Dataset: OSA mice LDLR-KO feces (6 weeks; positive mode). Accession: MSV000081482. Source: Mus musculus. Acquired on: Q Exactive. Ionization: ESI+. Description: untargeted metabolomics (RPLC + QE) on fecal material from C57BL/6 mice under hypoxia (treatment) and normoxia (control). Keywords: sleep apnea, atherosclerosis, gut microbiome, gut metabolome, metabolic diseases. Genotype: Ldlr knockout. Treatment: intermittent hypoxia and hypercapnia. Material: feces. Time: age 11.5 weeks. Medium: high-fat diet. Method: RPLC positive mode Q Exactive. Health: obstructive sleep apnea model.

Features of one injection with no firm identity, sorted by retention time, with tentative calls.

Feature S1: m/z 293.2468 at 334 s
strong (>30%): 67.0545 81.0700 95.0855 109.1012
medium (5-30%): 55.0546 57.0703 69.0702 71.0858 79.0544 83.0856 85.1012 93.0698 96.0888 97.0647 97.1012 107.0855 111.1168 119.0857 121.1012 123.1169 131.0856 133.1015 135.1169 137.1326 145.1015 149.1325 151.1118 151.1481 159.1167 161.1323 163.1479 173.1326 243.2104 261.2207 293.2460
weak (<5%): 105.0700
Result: Tentatively the lipid FA 18:3 methyl ester (C19H32O2, [M+H]+).
Peak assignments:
293.2460 = precursor
261.2207 = C18H29O+ (loss of CH4O)
243.2104 = C18H27+ (loss of CH6O2)
163.1479 = C12H19+
161.1323 = C12H17+
159.1167 = C12H15+
151.1481 = C11H19+
151.1118 = C10H15O+
149.1325 = C11H17+
145.1015 = C11H13+
137.1326 = C10H17+
135.1169 = C10H15+
133.1015 = C10H13+
131.0856 = C10H11+
123.1169 = C9H15+
121.1012 = C9H13+
119.0857 = C9H11+
111.1168 = C8H15+
109.1012 = C8H13+
107.0855 = C8H11+
105.0700 = C8H9+
97.1012 = C7H13+
97.0647 = C6H9O+
95.0855 = C7H11+
93.0698 = C7H9+
85.1012 = C6H13+
83.0856 = C6H11+
81.0700 = C6H9+
79.0544 = C6H7+
71.0858 = C5H11+
69.0702 = C5H9+
67.0545 = C5H7+
57.0703 = C4H9+
55.0546 = C4H7+

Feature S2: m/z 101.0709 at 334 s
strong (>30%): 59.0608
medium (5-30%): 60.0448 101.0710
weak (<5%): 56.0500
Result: C4H9N2O+; most likely C4H8N2O as [M+H]+. No structure assigned.
Candidates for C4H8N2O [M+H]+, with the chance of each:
N-(1-aminoethenyl)acetamide, C=C(N)NC(C)=O (19%)
N-(methyliminomethyl)acetamide, CN=CNC(C)=O (7%)
not listed (74%)
Peak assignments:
101.0710 = precursor
60.0448 = C2H6NO+ (loss of C2H3N)
59.0608 = C2H7N2+ (loss of C2H2O)
56.0500 = C3H6N+ (loss of CH3NO)

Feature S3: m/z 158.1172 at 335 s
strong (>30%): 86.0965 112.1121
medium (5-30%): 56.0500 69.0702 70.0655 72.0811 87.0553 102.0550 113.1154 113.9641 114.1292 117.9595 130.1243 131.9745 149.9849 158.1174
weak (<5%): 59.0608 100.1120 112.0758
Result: C8H16NO2+; most likely C8H15NO2 as [M+H]+. No structure assigned.
Candidates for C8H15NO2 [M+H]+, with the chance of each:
2-(ethenylamino)-4-methylpentanoic acid, C=CNC(CC(C)C)C(=O)O (12%)
2-methyl-4-(2-methylpropyl)-1,3-oxazolidin-5-one, CC(C)CC1NC(C)OC1=O (4%)
not listed (84%)
Peak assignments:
158.1174 = precursor
112.1121 = C7H14N+ (loss of CH2O2)
112.0758 = C6H10NO+ (loss of C2H6O)
102.0550 = C4H8NO2+ (loss of C4H8)
100.1120 = C6H14N+ (loss of C2H2O2)
86.0965 = C5H12N+ (loss of C3H4O2)
72.0811 = C4H10N+ (loss of C4H6O2)
70.0655 = C4H8N+ (loss of C4H8O2)
69.0702 = C5H9+ (loss of C3H7NO2)
56.0500 = C3H6N+

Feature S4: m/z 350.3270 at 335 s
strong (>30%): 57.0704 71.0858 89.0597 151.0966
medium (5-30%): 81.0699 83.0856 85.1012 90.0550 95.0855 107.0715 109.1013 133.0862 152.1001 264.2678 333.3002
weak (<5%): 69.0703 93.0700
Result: [M+NH4]+ of C19H40O4; a weak lead is 2-[2-(2-tridecoxyethoxy)ethoxy]ethanol, CCCCCCCCCCCCCOCCOCCOCCO or something close to it. Likely class: Organooxygen compounds.
Candidates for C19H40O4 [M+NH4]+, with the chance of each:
2-[2-(2-tridecoxyethoxy)ethoxy]ethanol, CCCCCCCCCCCCCOCCOCCOCCO (57%)
2-[2-[2-(11-methyldodecoxy)ethoxy]ethoxy]ethanol, CC(C)CCCCCCCCCCOCCOCCOCCO (7%)
not listed (36%)
Peak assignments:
333.3002 = C19H41O4+ (loss of NH3)
264.2678 = C18H34N+ (loss of CH10O4)
151.0966 = C6H15O4+
109.1013 = C8H13+
107.0715 = C4H11O3+
95.0855 = C7H11+
93.0700 = C7H9+
85.1012 = C6H13+
83.0856 = C6H11+
81.0699 = C6H9+
71.0858 = C5H11+
69.0703 = C5H9+
57.0704 = C4H9+

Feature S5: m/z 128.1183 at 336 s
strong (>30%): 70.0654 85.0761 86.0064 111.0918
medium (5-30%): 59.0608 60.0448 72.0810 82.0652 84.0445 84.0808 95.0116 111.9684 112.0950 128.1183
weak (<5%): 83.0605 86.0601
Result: C6H14N3+; most likely C6H13N3 as [M+H]+. No structure assigned.
Peak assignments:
128.1183 = precursor
111.0918 = C6H11N2+ (loss of NH3)
85.0761 = C4H9N2+ (loss of C2H5N)
84.0808 = C5H10N+ (loss of CH4N2)
83.0605 = C4H7N2+ (loss of C2H7N)
82.0652 = C5H8N+ (loss of CH6N2)
72.0810 = C4H10N+ (loss of C2H4N2)
70.0654 = C4H8N+ (loss of C2H6N2)
59.0608 = C2H7N2+ (loss of C4H7N)

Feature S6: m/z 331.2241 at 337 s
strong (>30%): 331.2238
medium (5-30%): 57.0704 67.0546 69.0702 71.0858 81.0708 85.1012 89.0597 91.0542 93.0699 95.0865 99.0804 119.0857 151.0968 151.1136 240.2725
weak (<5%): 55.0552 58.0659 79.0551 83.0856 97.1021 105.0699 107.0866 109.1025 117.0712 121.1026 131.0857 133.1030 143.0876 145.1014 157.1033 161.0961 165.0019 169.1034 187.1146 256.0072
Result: Tentatively the lipid FA 18:3;O methyl ester (C19H32O3, [M+Na]+). This ion alone may not settle the call.
Peak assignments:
331.2238 = precursor
161.0961 = C11H13O+
145.1014 = C11H13+
131.0857 = C10H11+
121.1026 = C9H13+
119.0857 = C9H11+
117.0712 = C9H9+
109.1025 = C8H13+
107.0866 = C8H11+
105.0699 = C8H9+
99.0804 = C6H11O+
97.1021 = C7H13+
95.0865 = C7H11+
93.0699 = C7H9+
91.0542 = C7H7+
85.1012 = C6H13+
83.0856 = C6H11+
81.0708 = C6H9+
79.0551 = C6H7+
71.0858 = C5H11+
69.0702 = C5H9+
67.0546 = C5H7+
57.0704 = C4H9+
55.0552 = C4H7+

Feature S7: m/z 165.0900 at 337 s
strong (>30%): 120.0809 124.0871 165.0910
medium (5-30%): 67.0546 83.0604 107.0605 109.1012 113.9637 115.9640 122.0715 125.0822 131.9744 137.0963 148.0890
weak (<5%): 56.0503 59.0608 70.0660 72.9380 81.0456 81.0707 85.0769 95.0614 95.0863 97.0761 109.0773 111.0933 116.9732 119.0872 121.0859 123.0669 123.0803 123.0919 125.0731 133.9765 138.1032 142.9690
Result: Mass differences fit CO to 137.0963. Small ions: 123.0919 C7H11N2+, 120.0809 C8H10N+, 109.1012 C8H13+, 109.0773 C6H9N2+, 97.0761 C5H9N2+, 95.0863 C7H11+, 85.0769 C4H9N2+, 67.0546 C5H7+, 59.0608 C2H7N2+, 56.0503 C3H6N+. Often a marker: 120.0809 (phenylalanine immonium); isomers are possible. No formula scored well. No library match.

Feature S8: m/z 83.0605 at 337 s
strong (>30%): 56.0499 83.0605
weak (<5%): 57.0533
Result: [M+H]+ of C4H6N2; best candidate, uncertain: Fomepizole, Cc1cn[nH]c1.
Candidates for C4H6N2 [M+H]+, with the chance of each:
Fomepizole, Cc1cn[nH]c1 (66%)
4-methylimidazole, Cc1cnc[nH]1 (9%)
not listed (25%)
Peak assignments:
83.0605 = precursor
56.0499 = C3H6N+ (loss of HCN)

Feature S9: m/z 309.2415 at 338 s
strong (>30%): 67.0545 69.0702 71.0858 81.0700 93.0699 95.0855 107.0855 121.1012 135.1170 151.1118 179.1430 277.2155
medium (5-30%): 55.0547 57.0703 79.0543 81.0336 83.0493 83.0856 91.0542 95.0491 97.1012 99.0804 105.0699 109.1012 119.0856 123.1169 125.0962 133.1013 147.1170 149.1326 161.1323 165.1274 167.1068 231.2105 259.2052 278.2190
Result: Probably FA 18:3;O methyl ester, C19H32O3, as [M+H]+.
Peak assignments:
277.2155 = C18H29O2+ (loss of CH4O)
259.2052 = C18H27O+ (loss of CH6O2)
231.2105 = C17H27+ (loss of C2H6O3)
179.1430 = C12H19O+
167.1068 = C10H15O2+
165.1274 = C11H17O+
161.1323 = C12H17+
151.1118 = C10H15O+
149.1326 = C11H17+
147.1170 = C11H15+
135.1170 = C10H15+
133.1013 = C10H13+
125.0962 = C8H13O+
123.1169 = C9H15+
121.1012 = C9H13+
119.0856 = C9H11+
109.1012 = C8H13+
107.0855 = C8H11+
105.0699 = C8H9+
99.0804 = C6H11O+
97.1012 = C7H13+
95.0855 = C7H11+
95.0491 = C6H7O+
93.0699 = C7H9+
91.0542 = C7H7+
83.0856 = C6H11+
83.0493 = C5H7O+
81.0700 = C6H9+
81.0336 = C5H5O+
79.0543 = C6H7+
71.0858 = C5H11+
69.0702 = C5H9+
67.0545 = C5H7+
57.0703 = C4H9+
55.0547 = C4H7+

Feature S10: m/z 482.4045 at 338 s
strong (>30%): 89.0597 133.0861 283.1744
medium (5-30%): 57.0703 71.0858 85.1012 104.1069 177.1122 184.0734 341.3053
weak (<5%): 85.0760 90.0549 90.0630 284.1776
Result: C25H56NO7+; most likely C25H52O7 as [M+NH4]+. No structure assigned.
Candidates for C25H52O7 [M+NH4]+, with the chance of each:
CCCCCCCCCCCCCOCCOCCOCCOCCOCCOCCO (13%)
CCCCCCCCCCCC(C)OCCOCCOCCOCCOCCOCCO (in silico) (7%)
not listed (80%)
Peak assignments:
283.1744 = C12H27O7+
85.1012 = C6H13+
71.0858 = C5H11+
57.0703 = C4H9+

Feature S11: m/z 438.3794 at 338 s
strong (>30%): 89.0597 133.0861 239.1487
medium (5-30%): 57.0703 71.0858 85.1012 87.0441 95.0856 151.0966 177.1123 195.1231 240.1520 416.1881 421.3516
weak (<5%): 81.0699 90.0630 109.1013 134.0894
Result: C23H52NO6+; most likely C23H48O6 as [M+NH4]+. No structure assigned. Likely class: Organooxygen compounds.
Candidates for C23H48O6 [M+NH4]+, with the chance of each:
2-[2-[2-[2-(2-tridecoxyethoxy)ethoxy]ethoxy]ethoxy]ethanol, CCCCCCCCCCCCCOCCOCCOCCOCCOCCO (13%)
CCCCCCCCCCCC(C)OCCOCCOCCOCCOCCO (in silico) (8%)
CCCCCCCC(CCCCC)OCCOCCOCCOCCOCCO (3%)
not listed (76%)
Peak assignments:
421.3516 = C23H49O6+ (loss of NH3)
239.1487 = C10H23O6+
195.1231 = C8H19O5+
151.0966 = C6H15O4+
109.1013 = C8H13+
95.0856 = C7H11+
87.0441 = C4H7O2+
85.1012 = C6H13+
81.0699 = C6H9+
71.0858 = C5H11+
57.0703 = C4H9+

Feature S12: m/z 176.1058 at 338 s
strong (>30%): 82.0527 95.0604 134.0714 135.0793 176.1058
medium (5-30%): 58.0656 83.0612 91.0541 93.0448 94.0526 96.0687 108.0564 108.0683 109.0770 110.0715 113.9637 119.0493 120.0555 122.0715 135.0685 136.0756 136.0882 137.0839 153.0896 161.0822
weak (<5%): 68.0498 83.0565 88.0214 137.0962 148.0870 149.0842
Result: Best ion formula, uncertain: C11H14NO+. This ion alone may not settle the call.

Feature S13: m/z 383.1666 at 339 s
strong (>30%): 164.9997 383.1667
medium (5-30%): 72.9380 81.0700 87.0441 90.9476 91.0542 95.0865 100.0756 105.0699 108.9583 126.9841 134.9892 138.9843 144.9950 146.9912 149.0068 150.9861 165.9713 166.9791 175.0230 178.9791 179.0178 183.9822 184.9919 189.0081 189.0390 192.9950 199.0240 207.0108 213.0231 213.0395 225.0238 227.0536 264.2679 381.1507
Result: Probably not a sample metabolite as such: iron adduct ion, FeC14H35N2O4S+.

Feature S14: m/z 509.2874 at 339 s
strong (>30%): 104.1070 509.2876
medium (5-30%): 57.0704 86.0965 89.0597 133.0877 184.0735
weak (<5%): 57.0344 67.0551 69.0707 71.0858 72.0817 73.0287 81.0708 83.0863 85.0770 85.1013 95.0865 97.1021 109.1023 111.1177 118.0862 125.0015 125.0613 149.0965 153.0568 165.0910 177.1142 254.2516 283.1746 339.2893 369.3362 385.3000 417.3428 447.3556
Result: Small ions: 118.0862 C5H12NO2+, 104.1070 C5H14NO+, 95.0865 C7H11+, 89.0597 C4H9O2+, 86.0965 C5H12N+, 85.1013 C6H13+, 85.0770 C4H9N2+, 81.0708 C6H9+, 73.0287 C3H5O2+, 72.0817 C4H10N+, 71.0858 C5H11+, 69.0707 C5H9+, 67.0551 C5H7+, 57.0704 C4H9+, 57.0344 C3H5O+. Often a marker: 104.1070 (choline), 89.0597 (polyethylene glycol unit); isomers are possible. No formula scored well. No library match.

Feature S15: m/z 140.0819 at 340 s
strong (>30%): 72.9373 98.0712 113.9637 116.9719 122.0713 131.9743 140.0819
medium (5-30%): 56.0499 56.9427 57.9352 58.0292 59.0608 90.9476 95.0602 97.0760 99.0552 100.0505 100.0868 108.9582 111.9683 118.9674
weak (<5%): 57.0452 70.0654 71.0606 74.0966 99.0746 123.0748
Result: C6H10N3O+; most likely C6H9N3O as [M+H]+. No structure assigned. Some main peaks are unassigned, so the spectrum may be mixed.

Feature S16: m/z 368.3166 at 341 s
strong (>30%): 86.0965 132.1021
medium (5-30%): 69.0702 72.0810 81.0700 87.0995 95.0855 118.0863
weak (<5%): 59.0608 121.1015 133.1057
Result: Tentatively the lipid FA 16:1 amide of leucine (C22H41NO3, [M+H]+).
Peak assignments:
132.1021 = C6H14NO2+
121.1015 = C9H13+
118.0863 = C5H12NO2+
95.0855 = C7H11+
86.0965 = C5H12N+
81.0700 = C6H9+
72.0810 = C4H10N+
69.0702 = C5H9+
